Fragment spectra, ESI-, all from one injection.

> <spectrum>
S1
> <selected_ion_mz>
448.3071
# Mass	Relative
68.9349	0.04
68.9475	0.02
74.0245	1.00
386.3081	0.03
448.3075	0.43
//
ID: [M-H]- of C26H43NO5; probably Glycoursodeoxycholic acid, CC(CCC(=O)NCC(=O)O)C1CCC2C3C(O)CC4CC(O)CCC4(C)C3CCC12C or a near isomer. Class: Steroids and steroid derivatives. Confidence 0.84.
Chance of each structure for C26H43NO5 [M-H]-: glycodeoxycholic acid, CC(CCC(=O)NCC(=O)O)C1CCC2C3CCC4CC(O)CCC4(C)C3CC(O)C12C 0.30; Glycoursodeoxycholic acid, CC(CCC(=O)NCC(=O)O)C1CCC2C3C(O)CC4CC(O)CCC4(C)C3CCC12C 0.17; Glycohyodeoxycholic acid, CC(CCC(=O)NCC(=O)O)C1CCC2C3CC(O)C4CC(O)CCC4(C)C3CCC12C 0.15; none of these 0.38
Fragment ions: m/z 74.0245 C2H4NO2-; m/z 448.3075 precursor

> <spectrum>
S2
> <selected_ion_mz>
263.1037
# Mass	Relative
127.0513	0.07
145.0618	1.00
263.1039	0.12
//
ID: [M-H]- of C13H16N2O4; a weak lead is Phenylacetylglutamine, NC(=O)CCC(NC(=O)Cc1ccccc1)C(=O)O or something close to it. Confidence 0.68.
Chance of each structure for C13H16N2O4 [M-H]-: Phenylacetylglutamine, NC(=O)CCC(NC(=O)Cc1ccccc1)C(=O)O 0.21; none of these 0.79
Fragment ions: m/z 127.0513 C5H7N2O2-; m/z 145.0618 C5H9N2O3-; m/z 263.1039 precursor

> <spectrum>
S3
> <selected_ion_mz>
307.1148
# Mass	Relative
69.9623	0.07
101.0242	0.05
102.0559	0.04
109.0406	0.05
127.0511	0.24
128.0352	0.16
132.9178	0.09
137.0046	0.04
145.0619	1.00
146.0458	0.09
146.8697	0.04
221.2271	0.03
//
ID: Ion C11H19N2O8-, likely [M-H]- of C11H20N2O8; structure open. Confidence 0.84.
Fragment ions: m/z 101.0242 C4H5O3-; m/z 102.0559 C4H8NO2-; m/z 109.0406 C5H5N2O-; m/z 127.0511 C5H7N2O2-; m/z 128.0352 C5H6NO3-; m/z 145.0619 C5H9N2O3-; m/z 146.0458 C5H8NO4-

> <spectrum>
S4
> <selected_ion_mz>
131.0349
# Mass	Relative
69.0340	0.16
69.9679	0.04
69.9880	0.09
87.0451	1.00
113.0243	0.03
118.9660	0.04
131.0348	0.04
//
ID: [M-H]- of C5H8O4; best candidate, uncertain: Glutaric acid, O=C(O)CCCC(=O)O. Confidence 0.64.
Chance of each structure for C5H8O4 [M-H]-: Glutaric acid, O=C(O)CCCC(=O)O 0.64; Methylsuccinic acid, CC(CC(=O)O)C(=O)O 0.04; 2-hydroxy-2-methyl-3-oxobutanoic acid, CC(=O)C(C)(O)C(=O)O 0.03; none of these 0.29
Fragment ions: m/z 69.0340 C4H5O- loss of CH2O3; m/z 87.0451 C4H7O2- loss of CO2; m/z 131.0348 precursor

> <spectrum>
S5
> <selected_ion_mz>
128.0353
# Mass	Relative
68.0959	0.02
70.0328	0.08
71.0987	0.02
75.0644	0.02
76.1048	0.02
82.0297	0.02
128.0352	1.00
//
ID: Ion formula C5H6NO3-; adduct and structure open.

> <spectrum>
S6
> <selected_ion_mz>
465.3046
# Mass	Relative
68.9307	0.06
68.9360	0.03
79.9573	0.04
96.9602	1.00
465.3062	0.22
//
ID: [M-H]- of C27H46O4S; probably cholesterol sulfate, CC(C)CCCC(C)C1CCC2C3CC=C4CC(OS(=O)(=O)O)CCC4(C)C3CCC12C or a near isomer. Class: Steroids and steroid derivatives. Confidence 0.81.
Chance of each structure for C27H46O4S [M-H]-: cholesterol sulfate, CC(C)CCCC(C)C1CCC2C3CC=C4CC(OS(=O)(=O)O)CCC4(C)C3CCC12C 0.38; CC(C)CCCC(C)C1CCC2C3CC=C4C(OS(=O)(=O)O)CCCC4(C)C3CCC12C 0.08; CC(CCC(C)(C)C)C1CCC2C3CC=C4CC(OS(=O)(=O)O)CCC4(C)C3CCC12C 0.06; CC(C)CCCC(C)C1CCC2C3CC=C4CCCC(OS(=O)(=O)O)C4(C)C3CCC12C 0.05; CC(C)CCCC(C)C1CC2C3CC=C4CC(OS(=O)(=O)O)CCC4(C)C3CCC2(C)C1 0.03; none of these 0.40
Fragment ions: m/z 96.9602 HO4S-; m/z 465.3062 precursor

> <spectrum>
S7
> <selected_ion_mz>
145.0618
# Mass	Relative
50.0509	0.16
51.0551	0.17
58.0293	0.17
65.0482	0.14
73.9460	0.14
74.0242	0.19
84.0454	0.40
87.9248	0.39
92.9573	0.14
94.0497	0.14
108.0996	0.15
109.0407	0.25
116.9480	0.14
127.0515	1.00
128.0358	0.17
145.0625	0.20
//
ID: [M-H]- of C5H10N2O3; a weak lead is Glutamine, NC(=O)CCC(N)C(=O)O or something close to it. Confidence 0.56.
Chance of each structure for C5H10N2O3 [M-H]-: Glutamine, NC(=O)CCC(N)C(=O)O 0.28; none of these 0.72
Fragment ions: m/z 58.0293 C2H4NO- loss of C3H5NO2; m/z 74.0242 C2H4NO2- loss of C3H5NO; m/z 84.0454 C4H6NO- loss of CH3NO2; m/z 109.0407 C5H5N2O- loss of 2 H2O; m/z 127.0515 C5H7N2O2- loss of H2O; m/z 128.0358 C5H6NO3- loss of NH3; m/z 145.0625 precursor

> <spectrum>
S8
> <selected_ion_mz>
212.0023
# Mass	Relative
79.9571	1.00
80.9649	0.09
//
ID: Reads as inorganic or metal-containing ion. Confidence 0.80.

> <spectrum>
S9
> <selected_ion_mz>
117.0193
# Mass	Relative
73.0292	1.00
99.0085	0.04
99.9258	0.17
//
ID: Likely Succinic acid, O=C(O)CCC(=O)O (C4H6O4, [M-H]-). Confidence 0.75.
Chance of each structure for C4H6O4 [M-H]-: Succinic acid, O=C(O)CCC(=O)O 0.75; none of these 0.25
Fragment ions: m/z 73.0292 C3H5O2- loss of CO2; m/z 99.0085 C4H3O3- loss of H2O

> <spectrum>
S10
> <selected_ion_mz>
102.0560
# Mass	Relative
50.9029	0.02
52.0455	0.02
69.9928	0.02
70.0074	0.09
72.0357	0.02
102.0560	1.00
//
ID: Ion C4H8NO2-, likely [M-H]- of C4H9NO2; structure open.

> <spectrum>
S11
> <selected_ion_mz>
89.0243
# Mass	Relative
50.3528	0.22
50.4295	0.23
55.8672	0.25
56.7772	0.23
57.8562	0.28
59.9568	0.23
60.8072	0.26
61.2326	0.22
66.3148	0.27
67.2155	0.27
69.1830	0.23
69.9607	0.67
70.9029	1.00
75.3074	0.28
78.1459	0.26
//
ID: Ion C3H5O3-, likely [M-H]- of C3H6O3; structure open. Some main peaks are unassigned, so the spectrum may be mixed.

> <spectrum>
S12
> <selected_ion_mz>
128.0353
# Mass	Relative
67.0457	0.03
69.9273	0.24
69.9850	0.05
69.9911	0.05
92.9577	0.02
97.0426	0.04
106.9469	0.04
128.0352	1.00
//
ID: Ion formula C5H6NO3-; adduct and structure open.

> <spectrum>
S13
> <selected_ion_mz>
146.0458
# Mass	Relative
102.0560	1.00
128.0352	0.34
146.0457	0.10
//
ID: [M-H]- of C5H9NO4; probably glutamic acid, NC(CCC(=O)O)C(=O)O or a near isomer. Class: Carboxylic acids and derivatives. Confidence 0.81.
Chance of each structure for C5H9NO4 [M-H]-: glutamic acid, NC(CCC(=O)O)C(=O)O 0.46; threo-beta-Methylaspartic acid, CC(C(=O)O)C(N)C(=O)O 0.09; 3-Aminopentanedioic acid, NC(CC(=O)O)CC(=O)O 0.05; none of these 0.40
Fragment ions: m/z 102.0560 C4H8NO2- loss of CO2; m/z 128.0352 C5H6NO3- loss of H2O; m/z 146.0457 precursor

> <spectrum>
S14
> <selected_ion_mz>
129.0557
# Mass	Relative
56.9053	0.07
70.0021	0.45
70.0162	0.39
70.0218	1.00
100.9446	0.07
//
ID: Ion C6H9O3-, likely [M-H]- of C6H10O3; structure open. Some main peaks are unassigned, so the spectrum may be mixed.

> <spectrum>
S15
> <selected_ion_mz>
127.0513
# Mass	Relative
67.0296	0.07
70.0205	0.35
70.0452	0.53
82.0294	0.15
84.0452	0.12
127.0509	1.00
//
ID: Ion formula C5H7N2O2-; adduct and structure open.

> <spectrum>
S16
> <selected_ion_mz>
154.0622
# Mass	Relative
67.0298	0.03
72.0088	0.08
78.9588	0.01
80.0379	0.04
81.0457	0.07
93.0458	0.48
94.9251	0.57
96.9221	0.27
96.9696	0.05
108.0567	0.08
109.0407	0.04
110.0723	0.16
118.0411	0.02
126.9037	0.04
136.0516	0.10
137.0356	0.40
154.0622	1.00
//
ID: Ion formula C6H8N3O2-; adduct and structure open. Class: Carboxylic acids and derivatives. Confidence 1.00.
Fragment ions: m/z 67.0298 C3H3N2- loss of C3H5NO2; m/z 72.0088 C2H2NO2- loss of C4H6N2; m/z 81.0457 C4H5N2- loss of C2H3NO2; m/z 93.0458 C5H5N2- loss of CH3NO2; m/z 108.0567 C5H6N3- loss of CH2O2; m/z 109.0407 C5H5N2O- loss of CH3NO; m/z 110.0723 C5H8N3- loss of CO2; m/z 136.0516 C6H6N3O- loss of H2O; m/z 137.0356 C6H5N2O2- loss of NH3; m/z 154.0622 precursor

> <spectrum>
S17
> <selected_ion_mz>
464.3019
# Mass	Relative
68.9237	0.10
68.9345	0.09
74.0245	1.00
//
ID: Ion C26H42NO6-, likely [M-H]- of C26H43NO6; structure open. Class: Steroids and steroid derivatives. Confidence 0.90.
Chance of each structure for C26H43NO6 [M-H]-: CC(CCC(=O)NCC(=O)O)C1CCC2C3CC(O)C4CC(O)CCC4(C)C3CC(O)C12C 0.11; glycohyocholic acid, CC(CCC(=O)NCC(=O)O)C1CCC2C3C(O)C(O)C4CC(O)CCC4(C)C3CCC12C 0.07; CC(CCC(=O)NCC(=O)O)C1CCC2C3(O)CCC4CC(O)CCC4(C)C3CC(O)C12C 0.06; CC(CCC(=O)NCC(=O)O)C1CCC2C3CC(O)C4C(O)CCCC4(C)C3CC(O)C12C 0.05; glycocholic acid, CC(CCC(=O)NCC(=O)O)C1CCC2C3C(O)CC4CC(O)CCC4(C)C3CC(O)C12C 0.04; none of these 0.67
Fragment ions: m/z 74.0245 C2H4NO2-

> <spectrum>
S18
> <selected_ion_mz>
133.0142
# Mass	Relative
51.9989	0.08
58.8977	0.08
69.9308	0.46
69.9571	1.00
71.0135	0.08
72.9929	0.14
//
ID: Ion formula C4H5O5-; adduct and structure open. Some main peaks are unassigned, so the spectrum may be mixed.

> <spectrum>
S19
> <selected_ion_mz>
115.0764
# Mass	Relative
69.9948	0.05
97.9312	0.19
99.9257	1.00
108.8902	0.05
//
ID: Ion formula C6H11O2-; adduct and structure open. Some main peaks are unassigned, so the spectrum may be mixed.
